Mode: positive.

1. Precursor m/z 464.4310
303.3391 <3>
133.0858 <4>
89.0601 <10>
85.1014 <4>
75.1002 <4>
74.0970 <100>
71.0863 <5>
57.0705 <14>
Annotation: Fragments with one fitting formula: 89.0601 C4H9O2+, 74.0970 C4H12N+. No confident formula. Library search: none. RT = 10.3 min

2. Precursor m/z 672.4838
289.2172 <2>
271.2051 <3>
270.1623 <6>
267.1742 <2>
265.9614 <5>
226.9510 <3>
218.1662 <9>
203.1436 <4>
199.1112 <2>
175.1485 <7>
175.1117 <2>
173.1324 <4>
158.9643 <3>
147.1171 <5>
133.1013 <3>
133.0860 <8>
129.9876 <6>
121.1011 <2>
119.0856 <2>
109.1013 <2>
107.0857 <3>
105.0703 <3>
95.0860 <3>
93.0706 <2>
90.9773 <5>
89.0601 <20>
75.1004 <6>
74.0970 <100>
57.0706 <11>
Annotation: Fragments with one fitting formula: 89.0601 C4H9O2+, 74.0970 C4H12N+. Commonly read as 89.0601 (polyethylene glycol unit), though other structures fit. No confident formula. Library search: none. RT = 10.3 min

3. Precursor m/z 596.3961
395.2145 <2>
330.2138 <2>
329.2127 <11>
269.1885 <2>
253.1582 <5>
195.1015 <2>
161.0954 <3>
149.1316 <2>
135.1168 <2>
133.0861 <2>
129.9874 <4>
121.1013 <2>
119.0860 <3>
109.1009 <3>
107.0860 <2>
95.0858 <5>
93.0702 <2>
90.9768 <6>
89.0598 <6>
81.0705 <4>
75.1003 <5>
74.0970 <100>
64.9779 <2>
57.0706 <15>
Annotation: Fragments with one fitting formula: 95.0858 C7H11+, 89.0598 C4H9O2+, 74.0970 C4H12N+. No confident formula. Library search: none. RT = 10.4 min

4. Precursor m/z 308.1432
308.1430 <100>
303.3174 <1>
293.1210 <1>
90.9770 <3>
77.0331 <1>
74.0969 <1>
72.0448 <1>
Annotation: Fragments with one fitting formula: 74.0969 C4H12N+, 72.0448 C3H6NO+. No confident formula. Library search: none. RT = 10.4 min

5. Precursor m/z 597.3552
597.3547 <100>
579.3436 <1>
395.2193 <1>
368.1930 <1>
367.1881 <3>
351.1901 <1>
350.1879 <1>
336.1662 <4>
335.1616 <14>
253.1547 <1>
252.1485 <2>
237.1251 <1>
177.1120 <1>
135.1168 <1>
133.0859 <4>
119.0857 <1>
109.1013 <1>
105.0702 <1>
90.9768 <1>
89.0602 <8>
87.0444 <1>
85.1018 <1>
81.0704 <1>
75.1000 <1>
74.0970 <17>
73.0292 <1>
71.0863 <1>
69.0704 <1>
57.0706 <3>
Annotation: Ion formula probably C34H54KO6+. Another ion of the same compound would help confirm this. RT = 10.4 min

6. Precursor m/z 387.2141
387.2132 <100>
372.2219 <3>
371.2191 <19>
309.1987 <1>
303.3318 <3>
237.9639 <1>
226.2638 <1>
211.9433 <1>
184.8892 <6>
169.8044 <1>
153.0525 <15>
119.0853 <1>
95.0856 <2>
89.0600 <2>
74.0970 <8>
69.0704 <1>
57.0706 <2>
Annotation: Likely formula C21H32O5 ([M+Na]+, ion C21H32NaO5+). RT = 10.4 min

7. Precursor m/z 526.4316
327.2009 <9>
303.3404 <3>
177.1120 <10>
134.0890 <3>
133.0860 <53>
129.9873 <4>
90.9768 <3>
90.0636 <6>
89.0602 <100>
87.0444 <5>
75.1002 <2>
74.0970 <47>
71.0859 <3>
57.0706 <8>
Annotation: Ion formula probably C27H60NO8+. RT = 10.4 min.
Peak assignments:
- 57.0706 = C4H9+
- 87.0444 = C4H7O2+

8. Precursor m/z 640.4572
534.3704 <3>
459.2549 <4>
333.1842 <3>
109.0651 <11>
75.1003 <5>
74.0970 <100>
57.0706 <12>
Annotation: Ranked ion formulas (unconfirmed): C39H62NO6+ (59% of fragment height). Under C39H62NO6+: assigned ions: 109.0651 C7H9O+, 74.0970 C4H12N+, 57.0706 C4H9+. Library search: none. RT = 10.4 min

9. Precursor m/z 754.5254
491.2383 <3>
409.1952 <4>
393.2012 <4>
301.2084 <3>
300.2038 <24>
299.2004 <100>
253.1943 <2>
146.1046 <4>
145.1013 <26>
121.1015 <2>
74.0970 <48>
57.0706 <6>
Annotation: Fragments with one fitting formula: 145.1013 C11H13+, 74.0970 C4H12N+. No confident formula. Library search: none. RT = 10.4 min

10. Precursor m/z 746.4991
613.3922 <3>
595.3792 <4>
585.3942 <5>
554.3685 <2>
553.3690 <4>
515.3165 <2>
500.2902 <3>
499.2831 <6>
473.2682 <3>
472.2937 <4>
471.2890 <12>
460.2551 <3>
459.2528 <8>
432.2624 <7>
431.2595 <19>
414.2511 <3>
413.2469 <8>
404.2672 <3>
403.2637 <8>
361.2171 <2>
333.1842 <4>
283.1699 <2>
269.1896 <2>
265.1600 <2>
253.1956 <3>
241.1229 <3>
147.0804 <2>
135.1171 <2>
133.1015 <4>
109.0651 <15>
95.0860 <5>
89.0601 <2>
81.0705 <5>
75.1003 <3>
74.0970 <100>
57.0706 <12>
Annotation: Fragments with one fitting formula: 109.0651 C7H9O+, 81.0705 C6H9+, 74.0970 C4H12N+. No confident formula. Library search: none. RT = 10.4 min

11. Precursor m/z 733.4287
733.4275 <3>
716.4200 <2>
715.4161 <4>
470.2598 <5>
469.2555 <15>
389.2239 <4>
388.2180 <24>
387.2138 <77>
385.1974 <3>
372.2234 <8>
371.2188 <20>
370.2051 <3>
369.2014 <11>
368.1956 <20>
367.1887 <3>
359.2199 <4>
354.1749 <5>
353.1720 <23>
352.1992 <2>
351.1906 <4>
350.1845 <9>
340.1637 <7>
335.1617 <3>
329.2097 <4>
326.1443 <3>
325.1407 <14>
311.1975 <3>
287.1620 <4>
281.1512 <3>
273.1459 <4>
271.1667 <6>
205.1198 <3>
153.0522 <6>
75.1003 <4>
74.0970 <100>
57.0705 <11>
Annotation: Ion formula probably C42H62NaO9+. RT = 10.4 min

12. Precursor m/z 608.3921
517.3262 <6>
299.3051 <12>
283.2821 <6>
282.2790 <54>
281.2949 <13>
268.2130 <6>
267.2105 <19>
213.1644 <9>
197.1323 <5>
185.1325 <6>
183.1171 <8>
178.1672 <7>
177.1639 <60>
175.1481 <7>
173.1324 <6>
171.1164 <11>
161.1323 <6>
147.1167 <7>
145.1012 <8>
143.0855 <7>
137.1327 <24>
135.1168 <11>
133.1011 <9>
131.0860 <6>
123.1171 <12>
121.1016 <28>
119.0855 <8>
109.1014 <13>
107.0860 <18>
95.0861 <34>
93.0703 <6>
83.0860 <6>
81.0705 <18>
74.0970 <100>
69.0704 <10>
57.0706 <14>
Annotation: Fragments with one fitting formula: 173.1324 C13H17+, 147.1167 C11H15+, 145.1012 C11H13+, 143.0855 C11H11+, 137.1327 C10H17+, 135.1168 C10H15+, 131.0860 C10H11+, 123.1171 C9H15+, 119.0855 C9H11+, 109.1014 C8H13+, 107.0860 C8H11+, 95.0861 C7H11+, 93.0703 C7H9+, 83.0860 C6H11+, 81.0705 C6H9+, 74.0970 C4H12N+, 69.0704 C5H9+. No confident formula. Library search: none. RT = 10.4 min

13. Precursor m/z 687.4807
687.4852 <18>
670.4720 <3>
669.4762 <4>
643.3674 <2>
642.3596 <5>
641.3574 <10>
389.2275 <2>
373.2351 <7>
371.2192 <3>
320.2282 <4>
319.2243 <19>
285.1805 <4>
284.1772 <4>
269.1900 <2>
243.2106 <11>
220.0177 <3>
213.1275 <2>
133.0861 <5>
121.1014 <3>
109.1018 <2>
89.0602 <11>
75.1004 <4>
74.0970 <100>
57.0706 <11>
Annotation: Ion formula probably C39H68NaO8+. This spectrum alone may not be enough to confirm it. Much of the strong signal is not assigned to this ion. RT = 10.4 min

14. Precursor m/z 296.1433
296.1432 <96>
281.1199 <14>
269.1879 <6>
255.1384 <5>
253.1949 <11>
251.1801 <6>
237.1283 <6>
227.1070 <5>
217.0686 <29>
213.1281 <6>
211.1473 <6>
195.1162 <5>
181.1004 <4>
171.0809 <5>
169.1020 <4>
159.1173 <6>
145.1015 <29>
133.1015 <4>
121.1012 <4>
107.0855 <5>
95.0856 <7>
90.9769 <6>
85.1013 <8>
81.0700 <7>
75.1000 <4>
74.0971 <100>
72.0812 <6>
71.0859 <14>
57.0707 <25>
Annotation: Fragments with one fitting formula: 159.1173 C12H15+, 145.1015 C11H13+, 107.0855 C8H11+, 95.0856 C7H11+, 85.1013 C6H13+, 81.0700 C6H9+, 72.0812 C4H10N+, 71.0859 C5H11+. No confident formula. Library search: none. RT = 10.5 min

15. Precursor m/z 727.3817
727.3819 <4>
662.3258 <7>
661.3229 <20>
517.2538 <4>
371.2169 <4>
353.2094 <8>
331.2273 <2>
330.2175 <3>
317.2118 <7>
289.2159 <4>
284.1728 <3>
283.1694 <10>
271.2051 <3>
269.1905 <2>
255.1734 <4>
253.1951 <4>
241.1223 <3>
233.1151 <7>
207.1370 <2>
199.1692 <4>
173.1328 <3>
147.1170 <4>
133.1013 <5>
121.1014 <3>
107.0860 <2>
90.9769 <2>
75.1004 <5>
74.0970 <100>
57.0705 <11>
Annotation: Fragments with one fitting formula: 74.0970 C4H12N+. No confident formula. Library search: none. RT = 10.5 min

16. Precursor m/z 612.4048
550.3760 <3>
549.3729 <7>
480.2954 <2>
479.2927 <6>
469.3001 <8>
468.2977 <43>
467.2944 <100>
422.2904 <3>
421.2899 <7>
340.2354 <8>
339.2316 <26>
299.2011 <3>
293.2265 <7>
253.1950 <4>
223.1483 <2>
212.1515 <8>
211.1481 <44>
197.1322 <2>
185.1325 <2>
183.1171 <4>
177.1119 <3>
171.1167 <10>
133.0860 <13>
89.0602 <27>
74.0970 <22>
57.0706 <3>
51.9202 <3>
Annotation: Fragments with one fitting formula: 171.1167 C13H15+, 89.0602 C4H9O2+, 74.0970 C4H12N+. Commonly read as 89.0602 (polyethylene glycol unit), though other structures fit. No confident formula. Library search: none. RT = 10.5 min

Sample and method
Source given for the study: environmental samples
MS platform: Q Exactive HF
Preparation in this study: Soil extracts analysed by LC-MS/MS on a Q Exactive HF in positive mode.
Setting: forest
Method: positive mode LC-MS/MS, Q Exactive HF
Material: forest soil
Study: Tuebingen Forest Soil Meta-Metabolome
